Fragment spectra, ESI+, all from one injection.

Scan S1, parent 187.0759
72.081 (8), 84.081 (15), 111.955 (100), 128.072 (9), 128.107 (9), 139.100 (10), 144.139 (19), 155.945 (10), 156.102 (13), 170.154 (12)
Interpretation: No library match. No confident formula. Low-mass fragments fit 84.081 C5H10N+, 72.081 C4H10N+. It comes off at 11.4 min.

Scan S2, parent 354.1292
59.049 (50, C3H7O+), 80.948 (30), 84.081 (29, C5H10N+), 87.044 (44, C4H7O2+), 123.117 (28, C9H15+), 149.060 (31, C9H9O2+), 149.097 (27, C10H13O+), 253.081 (100, C15H13N2S+), 290.329 (28), 297.107 (26, C17H17N2OS+ (C2H3NO lost))
Interpretation: C19H20N3O2S+; most likely C19H19N3O2S as [M+H]+. No structure assigned. This scan alone may not settle the call. It comes off at 14.0 min.
Ranked candidates for C19H19N3O2S [M+H]+: O=C(O)CN1CCN(C2=Nc3ccccc3Sc3ccccc32)CC1 (in silico): 13%; none of these: 87%

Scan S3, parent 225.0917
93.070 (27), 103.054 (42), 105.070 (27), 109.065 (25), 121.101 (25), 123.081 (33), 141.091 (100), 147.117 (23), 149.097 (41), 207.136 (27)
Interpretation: Ion formula probably C15H13O2+. This spectrum alone may not be enough to confirm it. It comes off at 11.8 min.

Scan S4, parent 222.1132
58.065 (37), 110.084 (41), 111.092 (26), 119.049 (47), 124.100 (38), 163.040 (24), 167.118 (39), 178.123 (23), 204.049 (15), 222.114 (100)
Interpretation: The ion is C12H16NO3+. This scan alone may not settle the call. It comes off at 11.7 min.

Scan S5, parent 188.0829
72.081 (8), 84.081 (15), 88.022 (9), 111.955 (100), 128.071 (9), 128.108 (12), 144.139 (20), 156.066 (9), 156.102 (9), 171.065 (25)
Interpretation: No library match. No confident formula. Low-mass fragments fit 128.108 C7H14NO+, 84.081 C5H10N+, 72.081 C4H10N+. Often a marker: 84.081 (lysine or pipecolate immonium); isomers are possible. It comes off at 13.0 min.

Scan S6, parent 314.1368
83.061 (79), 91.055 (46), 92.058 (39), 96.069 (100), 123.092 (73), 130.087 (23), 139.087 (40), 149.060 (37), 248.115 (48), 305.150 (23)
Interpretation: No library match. Candidate ion formulas, none certain: C14H16N7O2+, score 0.31. Low-mass fragments fit 139.087 C7H11N2O+, 130.087 C6H12NO2+, 123.092 C7H11N2+, 91.055 C7H7+, 83.061 C4H7N2+. Often a marker: 91.055 (benzyl or tropylium); isomers are possible. It comes off at 12.4 min.

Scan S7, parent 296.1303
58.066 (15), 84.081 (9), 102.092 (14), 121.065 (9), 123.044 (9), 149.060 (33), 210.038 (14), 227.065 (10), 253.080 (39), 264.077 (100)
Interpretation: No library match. No confident formula. Low-mass fragments fit 123.044 C7H7O2+, 121.065 C8H9O+, 102.092 C5H12NO+, 84.081 C5H10N+, 58.066 C3H8N+. It comes off at 14.2 min.

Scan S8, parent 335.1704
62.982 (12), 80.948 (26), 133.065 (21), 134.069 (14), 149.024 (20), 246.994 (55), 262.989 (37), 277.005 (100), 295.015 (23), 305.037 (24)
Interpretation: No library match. No confident formula. It comes off at 14.6 min.

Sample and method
MS platform: Q Exactive
Preparation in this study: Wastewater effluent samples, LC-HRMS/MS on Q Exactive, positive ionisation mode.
Method: positive mode LC-MS/MS Q Exactive
Material: wastewater effluent
Data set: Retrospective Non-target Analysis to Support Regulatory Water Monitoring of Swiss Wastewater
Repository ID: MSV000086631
